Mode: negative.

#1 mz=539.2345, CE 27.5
480.2172 / 5
479.2134 / 58 C21H35O12- (C2H4O2 lost)
455.1755 / 5
413.1668 / 9 C16H29O12-
395.1539 / 2
293.0881 / 3
233.0682 / 2
161.0456 / 12 C6H9O5-
143.0347 / 3
131.0354 / 2
125.0244 / 6 C6H5O3-
119.0351 / 2
113.0244 / 10 C5H5O3-
111.0089 / 4
101.0246 / 16 C4H5O3-
99.0451 / 3
99.0088 / 5 C4H3O3-
97.0297 / 3
95.0138 / 3
89.0245 / 13 C3H5O3-
85.0294 / 9 C4H5O2-
83.0139 / 5 C4H3O2-
75.0088 / 2
73.0295 / 9 C3H5O2-
71.0139 / 23 C3H3O2-
61.9883 / 100
59.0138 / 18 C2H3O2-
57.0344 / 5 C3H5O-
Result: The ion is C23H39O14-.

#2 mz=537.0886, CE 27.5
477.2325 / 5
448.0958 / 5
447.0934 / 71 C21H19O11- (C2H2O4 lost)
302.0376 / 2
301.0352 / 29 C15H9O7-
300.0276 / 42 C15H8O7-•
271.0246 / 20
255.0292 / 8
243.0297 / 2
179.0710 / 2
178.9985 / 4
163.0041 / 2
151.0038 / 6
101.0243 / 5 C4H5O3-
89.0244 / 2
88.9881 / 100 C2HO4-
71.0138 / 3
61.9883 / 2
60.9930 / 15 CHO3-
59.0138 / 5 C2H3O2-
Result: Tentative composition C23H21O15-. Class: Flavonoids.

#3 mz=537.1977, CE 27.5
537.1978 / 100 C26H33O12- precursor
477.2345 / 10
375.2749 / 4
315.0717 / 10
297.0606 / 3
239.1290 / 4 C13H19O4-
195.1386 / 6 C12H19O2-
163.0612 / 2
161.0451 / 2
153.0195 / 26 C7H5O4-
152.0115 / 57 C7H4O4-•
151.1129 / 2
151.0400 / 2 C8H7O3-
125.0245 / 3 C6H5O3-
123.0814 / 3 C8H11O-
113.0242 / 3 C5H5O3-
109.0296 / 31 C6H5O2-
108.0217 / 57 C6H4O2-•
101.0244 / 7 C4H5O3-
95.0138 / 2 C5H3O2-
89.0243 / 5 C3H5O3-
85.0295 / 6 C4H5O2-
83.0139 / 3 C4H3O2-
73.0296 / 5 C3H5O2-
71.0138 / 9 C3H3O2-
61.9883 / 11
59.0138 / 10 C2H3O2-
57.0345 / 10 C3H5O-
Result: Tentative composition C26H33O12-.

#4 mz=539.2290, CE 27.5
539.2289 / 78 C30H35O9- precursor
492.2110 / 9
491.2078 / 64 C29H31O7- (CH4O2 lost)
476.1839 / 17 C28H28O7-•
445.1641 / 5
420.1224 / 6
357.1339 / 15
328.1277 / 7
327.1236 / 100
313.1040 / 5
312.1003 / 70 C18H16O5-•
311.0953 / 6
297.0769 / 40 C17H13O5-
295.0966 / 4
279.0662 / 5 C17H11O4-
269.0818 / 20 C16H13O4-
252.0789 / 5
241.0870 / 5 C15H13O3-
228.0429 / 8
227.0344 / 4
181.0872 / 6 C10H13O3-
167.0709 / 4 C9H11O3-
166.0636 / 16 C9H10O3-•
121.0294 / 5 C7H5O2-
89.0245 / 7 C3H5O3-
71.0139 / 7 C3H3O2-
61.9883 / 42
59.0138 / 17 C2H3O2-
Result: Tentative composition C30H35O9-.

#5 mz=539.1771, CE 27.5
378.1267 / 9
377.1238 / 100
347.1135 / 69 C18H19O7-
332.0901 / 24 C17H16O7-•
317.0663 / 23
289.0715 / 5 C15H13O6-
193.0498 / 6
177.0192 / 7 C9H5O4-
153.0557 / 14 C8H9O3-
153.0189 / 9 C7H5O4-
151.0401 / 8 C8H7O3-
149.0454 / 5 C5H9O5-
139.0038 / 55
138.0324 / 22 C7H6O3-•
137.0245 / 8 C7H5O3-
136.9880 / 5
134.9758 / 6
127.0036 / 6 C5H3O4-
123.0090 / 15
113.0245 / 5 C5H5O3-
111.0090 / 11 C5H3O3-
101.0244 / 9 C4H5O3-
89.0246 / 10 C3H5O3-
83.0140 / 6 C4H3O2-
72.9753 / 24
71.0138 / 13 C3H3O2-
61.9883 / 22
59.0138 / 16 C2H3O2-
Result: The ion is C25H31O13-.

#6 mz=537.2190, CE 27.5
478.1961 / 15
477.1886 / 100
447.1428 / 17
375.1445 / 5
345.1556 / 8 C16H25O8-
331.1755 / 12
293.0865 / 7
161.0456 / 21 C6H9O5-
149.0454 / 11 C5H9O5-
143.0346 / 7 C6H7O4-
131.0350 / 7 C5H7O4-
125.0245 / 9 C6H5O3-
119.0353 / 14 C4H7O4-
113.0243 / 19 C5H5O3-
111.0088 / 7 C5H3O3-
101.0245 / 50 C4H5O3-
99.0089 / 12 C4H3O3-
97.0292 / 6 C5H5O2-
89.0245 / 53 C3H5O3-
88.9884 / 5 C2HO4-
87.0088 / 8 C3H3O3-
85.0295 / 23 C4H5O2-
83.0138 / 9 C4H3O2-
75.0086 / 5 C2H3O3-
73.0295 / 21 C3H5O2-
71.0138 / 67 C3H3O2-
61.9884 / 39
59.0138 / 68 C2H3O2-
Result: The ion is C23H37O14-.

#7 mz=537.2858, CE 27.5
319.2279 / 4
301.2164 / 3
291.2329 / 5 C19H31O2-
277.2173 / 15 C18H29O2-
113.0249 / 2
101.0244 / 4 C4H5O3-
96.9698 / 3
89.0247 / 2
71.0139 / 4
61.9882 / 3
59.0138 / 100 C2H3O2-
Result: C32H41O7-; most likely C32H42O7 as [M-H]-. No structure assigned.

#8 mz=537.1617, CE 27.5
537.1611 / 100 C25H29O13- precursor
331.0667 / 4
313.0556 / 2
293.0870 / 2
233.0663 / 2
213.0554 / 3 C13H9O3-
206.9986 / 3
169.0140 / 7 C7H5O5-
168.0065 / 62 C7H4O5-•
149.9959 / 30
137.0245 / 17 C7H5O3-
125.0245 / 67 C6H5O3-
124.0167 / 21 C6H4O3-•
123.0088 / 9
109.0295 / 2
107.0139 / 2
101.0246 / 2
97.0296 / 4 C5H5O2-
95.0139 / 2
93.0346 / 8 C6H5O-
89.0246 / 5 C3H5O3-
88.9880 / 4 C2HO4-
83.0138 / 2
75.0086 / 4 C2H3O3-
71.0140 / 4 C3H3O2-
69.0346 / 3 C4H5O-
61.9883 / 17
59.0137 / 4 C2H3O2-
Result: Tentative composition C25H29O13-.

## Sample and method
Study organism: Laurus nobilis
MS platform: Q Exactive
Study: Reference metabolome of Laurus nobilis, several tissues, redundant spectra removed
